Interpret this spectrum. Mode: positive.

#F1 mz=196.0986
high [> 30 %]: 96.045 [C5H6NO+]
mid [10–30 %]: 107.073, 136.110, 138.965, 156.975, 194.117, 196.101
low [≤ 10 %]: 83.050 [C5H7O+], 94.065 [C6H8N+], 108.081 [C7H10N+], 120.081 [C8H10N+], 122.082, 148.077 [C9H10NO+], 174.985
Interpretation: C10H14NO3+; most likely C10H13NO3 as [M+H]+. No structure assigned. A better scan would help confirm this. Observed at 0.3 min.

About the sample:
Species: Homo sapiens
Mass spectrometer: maXis
Method: positive polarity, maXis Q-TOF
Material: homogenized human fecal material
Title: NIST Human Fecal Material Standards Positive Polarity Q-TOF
